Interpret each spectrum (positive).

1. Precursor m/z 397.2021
> 33 % at m/z 119.086 [C9H11+] / 133.064 [C9H9O+] / 135.081 [C9H11O+] / 207.102 [C12H15O3+].
8–33 % at m/z 57.034 [C3H5O+] / 83.050 [C5H7O+] / 95.051 [C6H7O+] / 101.023 [C4H5O3+] / 111.043 [C6H7O2+] / 214.253.
Call: C24H29O5+; most likely C24H28O5 as [M+H]+. No structure assigned. It comes off at 16.2 min.

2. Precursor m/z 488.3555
> 33 % at m/z 57.070 [C4H9+ (piece *C(C)(C)C)] / 89.059 / 133.085 / 165.090 [C10H13O2+] / 177.112 / 233.190 [C16H25O+ (piece *CCOc1ccc(C(C)(C)CC(C)(C)C)cc1)] / 277.215 / 359.205 [C18H31O7+ (piece *c1ccc(OCCOCCOCCOCCOCCOCCO)cc1)] / 471.329 [C26H47O7+ loss of NH3].
8–33 % at m/z 209.116 [C12H17O3+].
Call: [M+NH4]+ of C26H46O7, probably CC(C)(C)CC(C)(C)c1ccc(OCCOCCOCCOCCOCCOCCO)cc1. Class: Benzene and substituted derivatives. It comes off at 16.5 min.
Candidates for C26H46O7 [M+NH4]+, with the chance of each: CC(C)(C)CC(C)(C)c1ccc(OCCOCCOCCOCCOCCOCCO)cc1 (0.77); not listed (0.23)

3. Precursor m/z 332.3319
> 33 % at m/z 332.331 [precursor].
8–33 % at m/z 91.054 [C7H7+] / 240.268 [C16H34N+ loss of C7H8].
≤ 8 % at m/z 58.061 / 119.088 / 149.138 / 206.910 / 224.059 / 281.047 / 287.003.
Call: [M]+ of C23H42N; a weak lead is Benzyl-dimethyl-tetradecylammonium, CCCCCCCCCCCCCC[N+](C)(C)Cc1ccccc1 or something close to it. Class: Benzene and substituted derivatives. It comes off at 16.0 min.
Candidates for C23H42N [M]+, with the chance of each: Benzyl-dimethyl-tetradecylammonium, CCCCCCCCCCCCCC[N+](C)(C)Cc1ccccc1 (0.70); not listed (0.30)

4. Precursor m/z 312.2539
> 33 % at m/z 57.069 [C4H9+] / 121.065 [C8H9O+] / 183.100 [C10H15O3+].
8–33 % at m/z 89.060 / 165.091 [C10H13O2+].
≤ 8 % at m/z 90.974 / 91.055 [C7H7+] / 95.049 [C6H7O+] / 122.069 / 213.160.
Call: [M+NH4]+ of C18H30O3; best candidate, uncertain: NP-40, CC(C)(C)CC(C)(C)c1ccc(OCCOCCO)cc1. It comes off at 16.4 min.
Candidates for C18H30O3 [M+NH4]+, with the chance of each: NP-40, CC(C)(C)CC(C)(C)c1ccc(OCCOCCO)cc1 (0.51); 2-[2-[2-(2,4,4-trimethylpentan-2-yl)phenoxy]ethoxy]ethanol, CC(C)(C)CC(C)(C)c1ccccc1OCCOCCO (0.04); not listed (0.45)

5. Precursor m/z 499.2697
> 33 % at m/z 57.032 [C3H5O+] / 85.064 [C5H9O+] / 111.079 [C7H11O+] / 133.101 [C10H13+] / 147.080 [C10H11O+] / 153.091 [C9H13O2+] / 171.102 [C9H15O3+].
8–33 % at m/z 127.075 [C7H11O2+] / 163.076 [C10H11O2+] / 189.113 [C9H17O4+].
Call: Best ion formula, uncertain: C29H39O7+. This ion alone may not settle the call. It comes off at 16.0 min.

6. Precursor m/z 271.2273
> 33 % at m/z 57.034 [C3H5O+] / 57.069 [C4H9+] / 69.068 [C5H9+] / 71.049 [C4H7O+] / 81.069 [C6H9+] / 84.960 / 85.065 [C5H9O+] / 90.054 / 95.084 [C7H11+] / 97.100 [C7H13+].
Call: Best ion formula, uncertain: C16H31O3+. It comes off at 16.1 min.

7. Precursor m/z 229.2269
> 33 % at m/z 229.228 [precursor].
8–33 % at m/z 57.070 [C4H9+] / 61.041 / 71.086 [C5H11+].
≤ 8 % at m/z 85.101 [C6H13+] / 185.037 / 186.220 [C12H28N+ loss of HNCO] / 187.060.
Call: Likely dodecylurea, CCCCCCCCCCCCNC(N)=O or a close isomer (C13H28N2O, [M+H]+). Class: Carboximidic acids and derivatives. It comes off at 16.5 min.
Candidates for C13H28N2O [M+H]+, with the chance of each: dodecylurea, CCCCCCCCCCCCNC(N)=O (0.73); not listed (0.27)

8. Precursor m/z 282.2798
> 33 % at m/z 55.052 [C4H7+] / 57.070 [C4H9+] / 69.070 [C5H9+] / 71.085 [C5H11+] / 83.084 [C6H11+] / 95.084 [C7H11+] / 121.099 [C9H13+] / 128.104 / 149.131 [C11H17+] / 282.280 [precursor].
Call: C18H36NO+; most likely C18H35NO as [M+H]+. No structure assigned. It comes off at 16.0 min.

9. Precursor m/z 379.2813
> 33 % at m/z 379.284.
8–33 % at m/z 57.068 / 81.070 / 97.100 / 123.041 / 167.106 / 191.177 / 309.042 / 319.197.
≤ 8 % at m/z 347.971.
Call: Best ion formula, uncertain: C23H39O4+. This scan alone may not settle the call. It comes off at 16.3 min.

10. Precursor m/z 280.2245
> 33 % at m/z 280.225 [precursor].
8–33 % at m/z 69.070 [C5H9+] / 71.086 [C5H11+] / 81.069 [C6H9+] / 157.112 / 174.136 / 187.972.
≤ 8 % at m/z 58.070 / 167.027.
Call: C15H31NNaO2+; most likely C15H31NO2 as [M+Na]+. No structure assigned. This ion alone may not settle the call. It comes off at 16.5 min.

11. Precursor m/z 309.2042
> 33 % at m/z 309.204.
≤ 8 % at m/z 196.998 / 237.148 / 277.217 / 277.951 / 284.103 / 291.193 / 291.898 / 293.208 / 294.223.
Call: Best ion formula, uncertain: C16H30NaO4+. This ion alone may not settle the call. It comes off at 16.2 min.

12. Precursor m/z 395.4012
> 33 % at m/z 58.065 [C3H8N+] / 123.116 [C9H15+] / 395.400 [precursor].
8–33 % at m/z 84.082 [C5H10N+] / 322.309 [C21H40NO+ loss of C4H11N] / 378.375 [C25H48NO+ loss of NH3].
≤ 8 % at m/z 57.068 [C4H9+] / 169.086 / 185.133 / 205.197.
Call: [M+H]+ of C25H50N2O; a weak lead is N-(2,2,6,6-tetramethylpiperidin-4-yl)hexadecanamide, CCCCCCCCCCCCCCCC(=O)NC1CC(C)(C)NC(C)(C)C1 or something close to it. This scan alone may not settle the call. It comes off at 16.2 min.
Candidates for C25H50N2O [M+H]+, with the chance of each: N-(2,2,6,6-tetramethylpiperidin-4-yl)hexadecanamide, CCCCCCCCCCCCCCCC(=O)NC1CC(C)(C)NC(C)(C)C1 (0.54); not listed (0.46)

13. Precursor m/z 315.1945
> 33 % at m/z 187.111 [C13H15O+] / 315.196 [precursor].
8–33 % at m/z 84.085 / 91.053 [C7H7+] / 125.001 / 131.084 [C10H11+] / 173.101 / 197.189 / 199.106 / 269.189 [C19H25O+ loss of CH2O2].
Call: [M+H]+ of C20H26O3; a weak lead is CC(C)c1ccc2c(c1)C(=O)CC1C(C)(C(=O)O)CCCC21C or something close to it. Class: Prenol lipids. It comes off at 16.0 min.
Candidates for C20H26O3 [M+H]+, with the chance of each: CC(C)c1ccc2c(c1)C(=O)CC1C(C)(C(=O)O)CCCC21C (0.45); not listed (0.55)

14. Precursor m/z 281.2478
> 33 % at m/z 281.250.
8–33 % at m/z 263.238 [C18H31O+ loss of H2O].
≤ 8 % at m/z 97.099 / 111.117 [C8H15+] / 139.147 [C10H19+] / 157.122 [C9H17O2+] / 181.194 [C13H25+] / 237.139 / 240.143 / 265.048.
Call: C18H33O2+; most likely C18H32O2 as [M+H]+. No structure assigned. It comes off at 16.2 min.

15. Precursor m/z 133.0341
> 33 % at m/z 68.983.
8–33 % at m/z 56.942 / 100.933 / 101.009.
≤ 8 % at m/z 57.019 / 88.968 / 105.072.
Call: Reads as magnesium adduct ion (MgC3H9O4+). It comes off at 15.9 min.

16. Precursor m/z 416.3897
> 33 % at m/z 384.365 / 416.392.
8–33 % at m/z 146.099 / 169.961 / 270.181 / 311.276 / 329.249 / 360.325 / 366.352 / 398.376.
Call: Formula candidates: C28H50NO+ 0.38. Losses from the precursor: H2O to 398.376, CH4O to 384.365, C4H8 to 360.325. It comes off at 16.5 min.

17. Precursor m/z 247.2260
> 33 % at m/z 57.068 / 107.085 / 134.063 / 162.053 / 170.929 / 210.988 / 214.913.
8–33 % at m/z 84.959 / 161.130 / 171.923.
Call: Best ion formula, uncertain: C14H31O3+. It comes off at 16.4 min.

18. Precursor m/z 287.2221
> 33 % at m/z 111.118 [C8H15+] / 199.168 [C12H23O2+ loss of C4H8O2].
8–33 % at m/z 192.954 / 222.992 / 242.250 / 255.960 / 271.232.
≤ 8 % at m/z 270.212 / 270.246 / 285.008.
Call: C16H31O4+; most likely C16H30O4 as [M+H]+. No structure assigned. It comes off at 16.4 min.
Candidates for C16H30O4 [M+H]+, with the chance of each: 2,2,4-Trimethyl-1,3-pentadienol diisobutyrate, CC(C)C(=O)OCC(C)(C)C(OC(=O)C(C)C)C(C)C (0.33); 2,4,4-trimethylpentane-1,3-diyl bis(2-methylpropanoate), CC(C)C(=O)OCC(C)C(OC(=O)C(C)C)C(C)(C)C (0.07); not listed (0.60)

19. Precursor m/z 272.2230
> 33 % at m/z 90.055 [C3H8NO2+].
8–33 % at m/z 57.070 [C4H9+] / 85.101 [C6H13+].
≤ 8 % at m/z 109.102 [C8H13+] / 111.041 / 114.101 / 137.134 / 161.133 [C12H17+] / 165.161 / 180.176 [C12H22N+ loss of C3H8O3].
Call: C15H30NO3+; most likely C15H29NO3 as [M+H]+. No structure assigned. Class: Carboxylic acids and derivatives. It comes off at 16.1 min.
Candidates for C15H29NO3 [M+H]+, with the chance of each: 2-(dodecanoylamino)propanoic acid, CCCCCCCCCCCC(=O)NC(C)C(=O)O (0.30); N-Dodecanoyl-N-methylglycine, CCCCCCCCCCCC(=O)N(C)CC(=O)O (0.13); not listed (0.57)

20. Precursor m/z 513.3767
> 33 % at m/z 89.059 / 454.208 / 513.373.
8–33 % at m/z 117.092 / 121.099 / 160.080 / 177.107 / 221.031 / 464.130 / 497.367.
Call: Not annotated. It comes off at 16.1 min.

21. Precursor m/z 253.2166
> 33 % at m/z 57.034 [C3H5O+] / 57.070 [C4H9+] / 69.071 [C5H9+] / 83.086 [C6H11+] / 84.960 / 93.070 [C7H9+] / 95.084 [C7H11+] / 97.101 [C7H13+] / 161.131 / 236.161.
Call: Best ion formula, uncertain: C16H29O2+. It comes off at 16.1 min.

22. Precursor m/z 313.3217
> 33 % at m/z 74.097 [C4H12N+] / 91.053 [C7H7+] / 313.321 [precursor].
8–33 % at m/z 57.069 [C4H9+] / 99.062 / 111.118 [C8H15+] / 149.021 / 214.252 [C14H32N+ loss of C5H9NO].
≤ 8 % at m/z 92.058 / 249.223.
Call: C19H41N2O+; most likely C19H40N2O as [M+H]+. No structure assigned. This scan alone may not settle the call. It comes off at 16.3 min.
Candidates for C19H40N2O [M+H]+, with the chance of each: 1-butyl-3-tetradecylurea, CCCCCCCCCCCCCCNC(=O)NCCCC (0.30); not listed (0.70)

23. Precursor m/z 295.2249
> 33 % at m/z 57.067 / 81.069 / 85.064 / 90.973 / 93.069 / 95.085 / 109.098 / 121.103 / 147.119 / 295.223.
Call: Not annotated. It comes off at 16.3 min.

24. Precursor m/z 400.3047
> 33 % at m/z 57.069 [C4H9+ (piece *C(C)(C)C)] / 89.059 / 121.065 [C8H9O+] / 165.090 [C10H13O2+] / 271.155 [C14H23O5+ (piece *c1ccc(OCCOCCOCCOCCO)cc1)].
8–33 % at m/z 133.086 / 277.215.
≤ 8 % at m/z 209.112 / 233.189 / 383.276 [C22H39O5+ loss of NH3].
Call: [M+NH4]+ of C22H38O5, probably Triton X-45(n=4), CC(C)(C)CC(C)(C)c1ccc(OCCOCCOCCOCCO)cc1. Class: Benzene and substituted derivatives. It comes off at 16.5 min.
Candidates for C22H38O5 [M+NH4]+, with the chance of each: Triton X-45(n=4), CC(C)(C)CC(C)(C)c1ccc(OCCOCCOCCOCCO)cc1 (0.79); not listed (0.21)

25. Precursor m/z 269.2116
> 33 % at m/z 55.055 [C4H7+] / 56.049 / 67.055 [C5H7+] / 69.069 [C5H9+] / 77.039 [C6H5+] / 93.071 [C7H9+] / 95.085 [C7H11+] / 121.099 / 204.885 / 269.210 [precursor].
Call: Best ion formula, uncertain: C16H29O3+. It comes off at 15.9 min.

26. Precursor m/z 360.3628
> 33 % at m/z 119.085 [C9H11+] / 360.362 [precursor].
8–33 % at m/z 240.268 [C16H34N+].
≤ 8 % at m/z 91.053 / 102.092 / 129.020 / 251.185 / 268.300 / 282.182 / 328.219.
Call: The ion is C25H46N+. This scan alone may not settle the call. It comes off at 15.9 min.

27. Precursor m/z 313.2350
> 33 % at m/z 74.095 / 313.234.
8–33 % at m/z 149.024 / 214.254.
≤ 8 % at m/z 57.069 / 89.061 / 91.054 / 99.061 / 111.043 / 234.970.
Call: Unknown. It comes off at 16.5 min.

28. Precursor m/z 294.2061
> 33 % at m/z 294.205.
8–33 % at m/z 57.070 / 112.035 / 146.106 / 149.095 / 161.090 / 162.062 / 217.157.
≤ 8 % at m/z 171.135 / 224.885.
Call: Best ion formula, uncertain: C17H28NO3+. This scan alone may not settle the call. It comes off at 16.1 min.

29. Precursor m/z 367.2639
> 33 % at m/z 311.200 [C21H27O2+ loss of C4H8].
8–33 % at m/z 189.129 [C13H17O+] / 367.264 [precursor].
≤ 8 % at m/z 57.069 [C4H9+] / 135.115 / 312.205.
Call: Best ion formula, uncertain: C25H35O2+. It comes off at 16.4 min.

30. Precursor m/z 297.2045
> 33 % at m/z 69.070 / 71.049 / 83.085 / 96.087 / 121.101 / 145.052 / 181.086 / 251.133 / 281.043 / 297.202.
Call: Best ion formula, uncertain: C15H30NaO4+. This ion alone may not settle the call. It comes off at 16.2 min.

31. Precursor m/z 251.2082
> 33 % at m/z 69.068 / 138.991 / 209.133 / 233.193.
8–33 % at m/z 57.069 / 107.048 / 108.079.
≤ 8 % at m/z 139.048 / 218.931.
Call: Best ion formula, uncertain: C13H28N2NaO+. This ion alone may not settle the call. Much of the strong signal is not assigned to this ion. It comes off at 16.5 min.

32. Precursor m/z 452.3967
> 33 % at m/z 89.060 / 133.086 / 177.111 / 239.149 [C10H23O6+].
8–33 % at m/z 115.054 [C9H7+] / 166.968 / 167.107 [C10H15O2+] / 386.078 / 406.267 / 435.159.
Call: Best ion formula, uncertain: C24H54NO6+. This scan alone may not settle the call. It comes off at 16.1 min.
Candidates for C24H50O6 [M+NH4]+, with the chance of each: CCCCCCCCCCCCCCOCCOCCOCCOCCOCCO (0.27); CCCCCCCCCCOCCOCCOCCOCCOCCOCCCC (0.05); not listed (0.68)

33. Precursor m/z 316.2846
> 33 % at m/z 98.097 [C6H12N+] / 116.107 [C6H14NO+] / 134.117 [C6H16NO2+] / 298.274 [C18H36NO2+ loss of H2O].
8–33 % at m/z 111.116 [C8H15+] / 241.218.
≤ 8 % at m/z 71.085 [C5H11+] / 99.081 [C6H11O+] / 257.163 / 299.272.
Call: Likely N,N-bis(2-hydroxypropyl)dodecanamide, CCCCCCCCCCCC(=O)N(CC(C)O)CC(C)O or a close isomer (C18H37NO3, [M+H]+). Class: Fatty Acyls. It comes off at 16.2 min.
Candidates for C18H37NO3 [M+H]+, with the chance of each: N,N-bis(2-hydroxypropyl)dodecanamide, CCCCCCCCCCCC(=O)N(CC(C)O)CC(C)O (0.74); not listed (0.26)

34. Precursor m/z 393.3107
> 33 % at m/z 290.245 / 335.304 / 393.309 [precursor].
8–33 % at m/z 89.061 / 126.052 [C4H9NNaO2+] / 268.261 [C17H34NO+] / 325.209.
≤ 8 % at m/z 126.091 [C7H12NO+] / 303.223 / 359.733.
Call: [M+Na]+ of C21H42N2O3; a weak lead is Myristamidopropyl betaine, CCCCCCCCCCCCCC(=O)NCCC[N+](C)(C)CC(=O)[O-] or something close to it. Class: Carboxylic acids and derivatives. It comes off at 16.3 min.
Candidates for C21H42N2O3 [M+Na]+, with the chance of each: Myristamidopropyl betaine, CCCCCCCCCCCCCC(=O)NCCC[N+](C)(C)CC(=O)[O-] (0.70); not listed (0.30)

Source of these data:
Species: Mus musculus
Acquired on: 6545 Q-TOF LC/MS
Latitude and longitude as deposited: 40.00 N, 83.02 W
Material: bronchoalveolar lavage fluid
Treatment: ARDS, LPS
Health: ARDS
Extract: chloroform-methanol-water (1:3:1)
Title: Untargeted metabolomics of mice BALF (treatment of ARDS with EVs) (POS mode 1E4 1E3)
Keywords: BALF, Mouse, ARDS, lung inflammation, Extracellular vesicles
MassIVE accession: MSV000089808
